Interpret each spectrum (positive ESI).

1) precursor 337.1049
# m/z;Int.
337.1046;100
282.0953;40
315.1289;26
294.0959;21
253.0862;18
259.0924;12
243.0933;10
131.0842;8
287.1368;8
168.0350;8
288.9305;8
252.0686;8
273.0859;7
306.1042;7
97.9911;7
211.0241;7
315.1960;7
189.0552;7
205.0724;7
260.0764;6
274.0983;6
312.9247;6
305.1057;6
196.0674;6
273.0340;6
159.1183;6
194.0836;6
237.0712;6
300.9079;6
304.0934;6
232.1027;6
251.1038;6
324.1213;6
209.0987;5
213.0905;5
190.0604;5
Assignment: Ion formula C18H18NaO5+; adduct and structure open. Another ion of the same compound would help confirm this. Eluted at 280 s.

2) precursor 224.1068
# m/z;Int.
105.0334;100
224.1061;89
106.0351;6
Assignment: Ion formula C15H14NO+; adduct and structure open. This scan alone may not settle the call. Confidence 0.98. Eluted at 281 s.
Peak formulas, by exact mass: 105.0334 C7H5O+ (C8H9N lost); 224.1061 precursor

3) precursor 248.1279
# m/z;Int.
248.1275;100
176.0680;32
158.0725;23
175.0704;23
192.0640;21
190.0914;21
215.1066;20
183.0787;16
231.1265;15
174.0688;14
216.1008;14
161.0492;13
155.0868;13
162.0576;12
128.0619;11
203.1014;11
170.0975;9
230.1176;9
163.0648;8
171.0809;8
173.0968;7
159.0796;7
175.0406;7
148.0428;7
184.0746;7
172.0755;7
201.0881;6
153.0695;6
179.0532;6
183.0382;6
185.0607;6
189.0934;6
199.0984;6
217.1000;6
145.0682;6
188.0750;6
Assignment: Ion formula C14H18NO3+; adduct and structure open. This scan alone may not settle the call. Eluted at 281 s.

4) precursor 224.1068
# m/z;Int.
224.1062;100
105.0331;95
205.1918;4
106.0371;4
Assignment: Ion formula C15H14NO+; adduct and structure open. This scan alone may not settle the call. Confidence 0.98. Eluted at 283 s.
Peak formulas, by exact mass: 105.0331 C7H5O+ (C8H9N lost); 224.1062 precursor

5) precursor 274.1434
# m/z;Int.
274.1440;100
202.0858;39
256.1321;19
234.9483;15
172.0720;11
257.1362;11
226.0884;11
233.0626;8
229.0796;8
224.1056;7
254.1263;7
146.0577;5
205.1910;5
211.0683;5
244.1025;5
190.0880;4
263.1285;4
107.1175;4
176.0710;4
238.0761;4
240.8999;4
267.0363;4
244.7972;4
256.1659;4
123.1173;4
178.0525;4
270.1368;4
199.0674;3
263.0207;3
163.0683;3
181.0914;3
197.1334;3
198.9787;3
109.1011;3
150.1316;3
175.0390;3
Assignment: Best ion formula, uncertain: C16H20NO3+. Eluted at 285 s.

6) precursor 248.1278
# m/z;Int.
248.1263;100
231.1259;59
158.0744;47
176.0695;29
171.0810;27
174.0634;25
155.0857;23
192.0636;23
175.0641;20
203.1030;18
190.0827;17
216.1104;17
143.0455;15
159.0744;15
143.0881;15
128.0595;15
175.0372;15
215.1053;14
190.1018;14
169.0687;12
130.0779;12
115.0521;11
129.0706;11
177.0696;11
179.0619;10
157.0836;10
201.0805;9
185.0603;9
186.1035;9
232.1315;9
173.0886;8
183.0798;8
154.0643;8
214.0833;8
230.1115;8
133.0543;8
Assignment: Best ion formula, uncertain: C14H18NO3+. Eluted at 289 s.

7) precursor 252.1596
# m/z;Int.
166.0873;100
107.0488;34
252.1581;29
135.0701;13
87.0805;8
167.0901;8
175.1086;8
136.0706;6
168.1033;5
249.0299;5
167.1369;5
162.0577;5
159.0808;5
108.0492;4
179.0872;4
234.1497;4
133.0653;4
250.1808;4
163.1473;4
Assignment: Best ion formula, uncertain: C14H22NO3+. This scan alone may not settle the call. Confidence 0.74. Eluted at 290 s.
Peak formulas, by exact mass: 87.0805 C5H11O+ (C9H11NO2 lost); 107.0488 C7H7O+ (C7H15NO2 lost); 133.0653 C9H9O+ (C5H13NO2 lost); 159.0808 C11H11O+ (C3H11NO2 lost); 166.0873 C9H12NO2+ (C5H10O lost); 234.1497 C14H20NO2+ (H2O lost); 252.1581 precursor

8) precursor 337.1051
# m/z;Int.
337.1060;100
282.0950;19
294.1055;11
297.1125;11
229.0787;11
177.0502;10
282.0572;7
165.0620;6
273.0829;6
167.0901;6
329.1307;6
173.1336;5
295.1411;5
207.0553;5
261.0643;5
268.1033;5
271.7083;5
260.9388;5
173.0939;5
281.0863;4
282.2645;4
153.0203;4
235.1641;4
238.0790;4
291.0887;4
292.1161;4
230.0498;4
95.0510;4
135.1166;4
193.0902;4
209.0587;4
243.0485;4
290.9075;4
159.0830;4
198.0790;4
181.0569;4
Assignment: Best ion formula, uncertain: C18H18NaO5+. Another ion of the same compound would help confirm this. Eluted at 293 s.

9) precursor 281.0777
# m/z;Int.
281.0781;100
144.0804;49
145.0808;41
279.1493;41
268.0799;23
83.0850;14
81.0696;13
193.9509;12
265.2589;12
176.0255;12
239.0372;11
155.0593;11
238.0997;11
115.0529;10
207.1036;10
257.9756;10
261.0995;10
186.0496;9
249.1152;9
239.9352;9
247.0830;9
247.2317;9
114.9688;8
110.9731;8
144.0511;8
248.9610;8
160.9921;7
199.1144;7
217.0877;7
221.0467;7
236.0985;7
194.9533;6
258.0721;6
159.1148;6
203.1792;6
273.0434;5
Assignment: Ion formula C15H14NaO4+; adduct and structure open. Another ion of the same compound would help confirm this. Some main peaks are unassigned, so the spectrum may be mixed. Eluted at 295 s.

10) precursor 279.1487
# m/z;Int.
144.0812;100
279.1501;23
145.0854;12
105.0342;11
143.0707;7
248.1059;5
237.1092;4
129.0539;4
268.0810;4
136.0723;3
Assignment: Ion C18H19N2O+, likely [M+H]+ of C18H18N2O; structure open. This scan alone may not settle the call. Confidence 0.71. Eluted at 296 s.
Peak formulas, by exact mass: 105.0342 C7H5O+ (C11H14N2 lost); 144.0812 C10H10N+ (C8H9NO lost); 248.1059 C17H14NO+ (CH5N lost); 279.1501 precursor
Ranked candidates for C18H18N2O [M+H]+: N-[2-(1H-indol-3-yl)ethyl]-2-phenylacetamide, O=C(Cc1ccccc1)NCCc1c[nH]c2ccccc12 (11%); something else (89%)

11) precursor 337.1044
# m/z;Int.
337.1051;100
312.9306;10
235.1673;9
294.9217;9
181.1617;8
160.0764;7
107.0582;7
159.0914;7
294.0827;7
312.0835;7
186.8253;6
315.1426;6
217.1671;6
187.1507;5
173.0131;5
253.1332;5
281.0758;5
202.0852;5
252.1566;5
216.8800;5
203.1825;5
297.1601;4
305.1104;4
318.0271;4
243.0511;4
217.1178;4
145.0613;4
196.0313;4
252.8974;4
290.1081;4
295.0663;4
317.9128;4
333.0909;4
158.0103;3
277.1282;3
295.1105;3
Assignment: Ion formula C18H18NaO5+; adduct and structure open. Another ion of the same compound would help confirm this. Eluted at 299 s.

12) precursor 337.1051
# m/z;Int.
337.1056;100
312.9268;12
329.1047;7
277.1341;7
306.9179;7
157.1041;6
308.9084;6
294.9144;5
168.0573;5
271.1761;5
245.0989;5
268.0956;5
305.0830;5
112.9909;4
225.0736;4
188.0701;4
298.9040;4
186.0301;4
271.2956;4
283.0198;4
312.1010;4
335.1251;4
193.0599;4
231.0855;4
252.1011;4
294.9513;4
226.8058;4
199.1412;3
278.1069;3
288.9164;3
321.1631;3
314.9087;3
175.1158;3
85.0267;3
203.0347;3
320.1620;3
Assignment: Best ion formula, uncertain: C18H18NaO5+. Another ion of the same compound would help confirm this. Eluted at 299 s.

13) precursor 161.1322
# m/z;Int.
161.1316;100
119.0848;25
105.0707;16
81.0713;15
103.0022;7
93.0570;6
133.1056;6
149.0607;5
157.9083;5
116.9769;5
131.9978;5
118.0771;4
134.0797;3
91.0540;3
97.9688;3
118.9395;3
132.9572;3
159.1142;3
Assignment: Ion formula C12H17+; adduct and structure open. Eluted at 303 s.

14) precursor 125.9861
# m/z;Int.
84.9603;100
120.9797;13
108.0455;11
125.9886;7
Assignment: Probably not a sample metabolite as such: calcium adduct ion, CaC3H4NO2+. This scan alone may not settle the call. Confidence 0.85. Eluted at 303 s.

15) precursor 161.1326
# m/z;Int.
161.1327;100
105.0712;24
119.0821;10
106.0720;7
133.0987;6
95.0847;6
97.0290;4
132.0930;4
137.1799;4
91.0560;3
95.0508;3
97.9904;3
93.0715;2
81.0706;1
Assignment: Ion formula C12H17+; adduct and structure open. This scan alone may not settle the call. Eluted at 304 s.

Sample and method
Source: Citrus sinensis
Instrument: maXis 4G
Preparation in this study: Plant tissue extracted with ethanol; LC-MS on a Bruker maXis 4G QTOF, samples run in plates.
Run details: genotype: rootstock: Sour Orange; material: Roots; health: Non-Survivor; strain: Parson Brown; hlb disease rating: 1
Data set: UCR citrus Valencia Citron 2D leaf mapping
